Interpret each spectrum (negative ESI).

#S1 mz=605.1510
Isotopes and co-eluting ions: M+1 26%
268.104[3] | 269.068[100] "C12H13O7-" | 311.005[5] "C12H7O10-" | 443.133[8] "C23H23O9-" | 473.181[32] "C25H29O9-" | 545.191[28] | 563.172[59]
Annotation: Tentative composition C28H29O15-. A better scan would help confirm this. RT = 89.2 min Energy setting: 35.

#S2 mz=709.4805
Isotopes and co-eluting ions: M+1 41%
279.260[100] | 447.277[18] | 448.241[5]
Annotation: Tentative composition C40H70O8P-. A better scan would help confirm this. Some main peaks are unassigned, so the spectrum may be mixed. RT = 89.5 min Energy setting: 35.

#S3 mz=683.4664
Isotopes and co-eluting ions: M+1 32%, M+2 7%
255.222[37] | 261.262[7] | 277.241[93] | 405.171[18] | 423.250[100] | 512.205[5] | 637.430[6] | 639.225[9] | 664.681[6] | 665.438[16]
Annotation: Tentatively the lipid PA 35:3 (C38H69O8P, [M-H]-). RT = 89.5 min Energy setting: 35.

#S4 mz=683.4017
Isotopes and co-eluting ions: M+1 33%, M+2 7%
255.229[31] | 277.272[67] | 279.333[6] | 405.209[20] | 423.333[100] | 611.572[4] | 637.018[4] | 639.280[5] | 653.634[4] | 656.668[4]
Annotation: Tentative composition C36H59O12-. A better scan would help confirm this. RT = 89.6 min Energy setting: 35.

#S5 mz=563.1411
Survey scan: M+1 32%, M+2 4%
269.040[100] | 311.125[3] | 347.325[9] | 365.352[6] | 431.194[23] | 443.060[5] "C21H15O11-" | 519.265[3]
Annotation: Likely formula C26H28O14 ([M-H]-, ion C26H27O14-). RT = 89.7 min Energy setting: 35.
Structure candidates for C26H28O14 [M-H]-, most likely first: 0.30 Apiin, O=c1cc(-c2ccc(O)cc2)oc2cc(OC3OC(CO)C(O)C(O)C3OC3OCC(O)(CO)C3O)cc(O)c12; 0.05 O=c1cc(-c2ccc(O)cc2)oc2cc(OC3OC(CO)C(OC4OCC(O)(CO)C4O)C(O)C3O)cc(O)c12; 0.04 lucidin 3-O-beta-primveroside, O=C1c2ccccc2C(=O)c2c1cc(OC1OC(COC3OCC(O)C(O)C3O)C(O)C(O)C1O)c(CO)c2O; 0.04 O=c1cc(-c2ccc(OC3OC(CO)C(OC4OC(CO)C(O)C4O)C(O)C3O)cc2)oc2cc(O)cc(O)c12; 0.03 O=c1cc(-c2ccc(O)cc2)oc2cc(OC3OC(CO)C(O)C(O)C3OC3OCC(O)C(O)C3O)cc(O)c12; 0.54 something else

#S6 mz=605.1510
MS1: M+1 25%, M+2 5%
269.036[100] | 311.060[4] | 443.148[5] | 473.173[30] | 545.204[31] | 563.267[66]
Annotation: Tentative composition C28H29O15-. A better scan would help confirm this. Some main peaks are unassigned, so the spectrum may be mixed. RT = 89.8 min Energy setting: 35.

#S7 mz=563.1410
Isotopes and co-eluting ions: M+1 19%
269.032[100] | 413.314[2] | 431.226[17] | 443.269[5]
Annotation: The ion is C26H27O14-. A better scan would help confirm this. RT = 90.3 min Energy setting: 35.

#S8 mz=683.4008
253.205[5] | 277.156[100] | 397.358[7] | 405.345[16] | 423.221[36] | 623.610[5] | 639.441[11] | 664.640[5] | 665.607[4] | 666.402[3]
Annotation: Tentative composition C36H59O12-. A better scan would help confirm this. Some main peaks are unassigned, so the spectrum may be mixed. The spectrum may be mixed. RT = 90.3 min Energy setting: 35.

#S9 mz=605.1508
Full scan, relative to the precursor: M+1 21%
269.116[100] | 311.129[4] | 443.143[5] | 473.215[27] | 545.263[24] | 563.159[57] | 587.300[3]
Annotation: Tentative composition C28H29O15-. A better scan would help confirm this. Some main peaks are unassigned, so the spectrum may be mixed. RT = 90.3 min Energy setting: 35.

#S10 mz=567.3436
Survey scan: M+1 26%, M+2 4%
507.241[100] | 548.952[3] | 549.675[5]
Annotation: Tentative composition C33H47N2O6-. A better scan would help confirm this. Some main peaks are unassigned, so the spectrum may be mixed. RT = 90.4 min Energy setting: 35.

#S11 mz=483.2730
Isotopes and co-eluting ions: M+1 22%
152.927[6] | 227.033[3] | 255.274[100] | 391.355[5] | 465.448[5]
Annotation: Tentative composition C22H44O9P-. Some main peaks are unassigned, so the spectrum may be mixed. RT = 90.5 min Energy setting: 35.

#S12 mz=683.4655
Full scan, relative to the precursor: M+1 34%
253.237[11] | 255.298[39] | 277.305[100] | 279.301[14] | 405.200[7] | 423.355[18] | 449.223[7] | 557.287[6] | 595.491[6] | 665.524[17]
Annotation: Tentative composition C38H68O8P-. Some main peaks are unassigned, so the spectrum may be mixed. RT = 90.6 min Energy setting: 35.

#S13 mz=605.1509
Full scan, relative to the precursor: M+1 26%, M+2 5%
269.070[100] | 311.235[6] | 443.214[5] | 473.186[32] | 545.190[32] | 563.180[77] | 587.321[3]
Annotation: Tentative composition C28H29O15-. A better scan would help confirm this. Some main peaks are unassigned, so the spectrum may be mixed. RT = 90.9 min Energy setting: 35.

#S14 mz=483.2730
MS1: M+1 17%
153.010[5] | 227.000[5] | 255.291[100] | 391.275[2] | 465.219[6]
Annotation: Tentative composition C22H44O9P-. A better scan would help confirm this. Some main peaks are unassigned, so the spectrum may be mixed. RT = 91.1 min Energy setting: 35.

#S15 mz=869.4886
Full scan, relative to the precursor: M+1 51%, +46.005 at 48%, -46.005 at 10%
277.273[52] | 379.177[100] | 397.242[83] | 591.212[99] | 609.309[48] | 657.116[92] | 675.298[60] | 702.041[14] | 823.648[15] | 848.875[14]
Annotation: Tentative composition C45H73O16-. A better scan would help confirm this. Some main peaks are unassigned, so the spectrum may be mixed. RT = 91.2 min Energy setting: 35.

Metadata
Listed for the study as a whole: Petroselinum crispum, blank sample
Acquired on: LTQ-FT (Thermo Fisher Scientific)
Sample: cultivar: Paramount; treatment: greenhouse grown, 15N labeled; tissue: shoot
Study: LC-MS analysis of parsley
